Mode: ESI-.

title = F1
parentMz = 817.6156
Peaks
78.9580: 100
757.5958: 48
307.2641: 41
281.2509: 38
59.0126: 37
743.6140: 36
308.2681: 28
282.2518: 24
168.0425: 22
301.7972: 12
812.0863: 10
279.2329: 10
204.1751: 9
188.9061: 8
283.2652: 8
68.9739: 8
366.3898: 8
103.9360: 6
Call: The ion is C45H87NO9P-. What was isolated is the M+1 isotope of that ion. Observed at 385 s. Collision energy 40.

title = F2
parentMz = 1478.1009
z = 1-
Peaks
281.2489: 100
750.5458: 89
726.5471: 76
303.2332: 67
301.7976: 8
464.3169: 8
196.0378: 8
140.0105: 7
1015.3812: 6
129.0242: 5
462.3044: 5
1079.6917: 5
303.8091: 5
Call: Best ion formula, uncertain: C84H155N2O14P2-. This ion alone may not settle the call. Observed at 386 s. Collision energy 40.
Assigned peaks: 464.3169: C30H42NO3- | 303.2332: C20H31O2- | 281.2489: C18H33O2- | 196.0378: C5H11NO5P-

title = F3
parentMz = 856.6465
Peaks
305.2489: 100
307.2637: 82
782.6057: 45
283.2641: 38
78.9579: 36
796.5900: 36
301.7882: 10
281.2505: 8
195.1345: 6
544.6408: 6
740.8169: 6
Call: C48H91NO9P-; most likely C46H88NO7P as [M+CH3COO]-. No structure assigned. Likely class: Glycerophospholipids. A better scan would help confirm this. The spectrum may be mixed. Observed at 387 s. Collision energy 40.
Assigned peaks: 782.6057: C45H85NO7P- loss of C3H6O2 | 307.2637: C20H35O2- | 305.2489: C20H33O2- | 283.2641: C18H35O2-

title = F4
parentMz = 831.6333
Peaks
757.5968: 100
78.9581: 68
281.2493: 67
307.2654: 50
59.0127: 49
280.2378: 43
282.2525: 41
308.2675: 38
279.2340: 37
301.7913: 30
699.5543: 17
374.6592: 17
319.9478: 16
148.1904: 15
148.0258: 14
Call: The ion is C46H89NO9P-. What was isolated is the M+1 isotope of that ion. Observed at 389 s. Collision energy 40.

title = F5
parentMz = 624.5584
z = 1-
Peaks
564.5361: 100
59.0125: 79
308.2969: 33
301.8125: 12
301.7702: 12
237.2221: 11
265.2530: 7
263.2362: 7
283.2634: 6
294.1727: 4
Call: The ion is C38H74NO5-. Observed at 399 s. Collision energy 40.

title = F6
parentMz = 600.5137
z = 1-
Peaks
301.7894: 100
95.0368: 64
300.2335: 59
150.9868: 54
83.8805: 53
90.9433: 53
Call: Reads as inorganic or metal-containing ion. Observed at 400 s. Collision energy 40.

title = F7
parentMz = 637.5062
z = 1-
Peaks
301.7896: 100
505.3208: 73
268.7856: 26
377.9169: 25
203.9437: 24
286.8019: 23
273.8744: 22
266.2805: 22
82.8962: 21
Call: Reads as inorganic or metal-containing ion. Observed at 408 s. Collision energy 40.

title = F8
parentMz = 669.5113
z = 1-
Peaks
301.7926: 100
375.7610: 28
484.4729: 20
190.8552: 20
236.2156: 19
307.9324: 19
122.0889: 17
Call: Reads as inorganic or metal-containing ion. Observed at 414 s. Collision energy 40.

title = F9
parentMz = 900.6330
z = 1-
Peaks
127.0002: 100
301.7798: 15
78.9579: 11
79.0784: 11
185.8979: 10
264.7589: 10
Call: Best ion formula, uncertain: C47H92NNaO11P-. This ion alone may not settle the call. Observed at 419 s. Collision energy 40.
Assigned peaks: 127.0002: C3H4NaO4-

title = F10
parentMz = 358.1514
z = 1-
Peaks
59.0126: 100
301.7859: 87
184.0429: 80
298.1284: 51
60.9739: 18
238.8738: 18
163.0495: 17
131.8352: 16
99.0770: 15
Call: Best ion formula, uncertain: C16H24NO8-. Some main peaks are unassigned, so the spectrum may be mixed. Observed at 421 s. Collision energy 40.

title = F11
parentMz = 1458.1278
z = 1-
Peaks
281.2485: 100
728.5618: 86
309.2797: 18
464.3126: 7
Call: Best ion formula, uncertain: C82H159N2O14P2-. Likely class: Glycerophospholipids. This ion alone may not settle the call. Observed at 422 s. Collision energy 40.
Assigned peaks: 309.2797: C20H37O2- | 281.2485: C18H33O2-

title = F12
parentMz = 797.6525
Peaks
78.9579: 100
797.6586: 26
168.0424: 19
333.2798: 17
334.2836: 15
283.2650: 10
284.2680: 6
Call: Best ion formula, uncertain: C46H90N2O6P-. This ion alone may not settle the call. The spectrum may be mixed. Observed at 424 s. Collision energy 40.

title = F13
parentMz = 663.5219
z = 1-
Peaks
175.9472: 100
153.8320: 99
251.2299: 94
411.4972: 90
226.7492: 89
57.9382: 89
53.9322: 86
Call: Reads as inorganic or metal-containing ion. Observed at 426 s. Collision energy 40.

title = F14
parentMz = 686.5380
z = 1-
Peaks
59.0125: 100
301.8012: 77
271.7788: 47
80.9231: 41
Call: Reads as inorganic or metal-containing ion. Observed at 429 s. Collision energy 40.

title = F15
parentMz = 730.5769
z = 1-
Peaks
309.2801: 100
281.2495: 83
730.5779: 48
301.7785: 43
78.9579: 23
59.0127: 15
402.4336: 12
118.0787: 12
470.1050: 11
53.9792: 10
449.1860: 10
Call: The ion is C41H81NO7P-. A better scan would help confirm this. Observed at 434 s. Collision energy 40.

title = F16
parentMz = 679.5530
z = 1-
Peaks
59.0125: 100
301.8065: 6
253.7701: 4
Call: Best ion formula, uncertain: C41H75O7-. Observed at 437 s. Collision energy 40.

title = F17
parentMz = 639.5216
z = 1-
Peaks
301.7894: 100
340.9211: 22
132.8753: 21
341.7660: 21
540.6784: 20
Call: Reads as inorganic or metal-containing ion. Observed at 439 s. Collision energy 40.

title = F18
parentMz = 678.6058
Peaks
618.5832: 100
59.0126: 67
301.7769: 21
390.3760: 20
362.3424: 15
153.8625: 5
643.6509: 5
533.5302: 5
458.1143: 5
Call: Best ion formula, uncertain: C42H80NO5-. A better scan would help confirm this. Observed at 441 s. Collision energy 40.
Assigned peaks: 618.5832: C40H76NO3- loss of C2H4O2 | 533.5302: C36H69O2- loss of C6H11NO3 | 362.3424: C24H44NO-

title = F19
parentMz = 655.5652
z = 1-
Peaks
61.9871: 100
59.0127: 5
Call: Reads as inorganic or metal-containing ion. Observed at 441 s. Collision energy 40.

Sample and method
Species: Homo sapiens
MS platform: Thermo Q Exactive HF hybrid Orbitrap
Preparation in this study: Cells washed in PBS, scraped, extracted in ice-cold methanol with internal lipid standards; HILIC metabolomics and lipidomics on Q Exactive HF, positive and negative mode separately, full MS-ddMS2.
Sample: time: 4 days; treatment: mock infection (DMEM only); strain: A549; material: A549 cells
Study: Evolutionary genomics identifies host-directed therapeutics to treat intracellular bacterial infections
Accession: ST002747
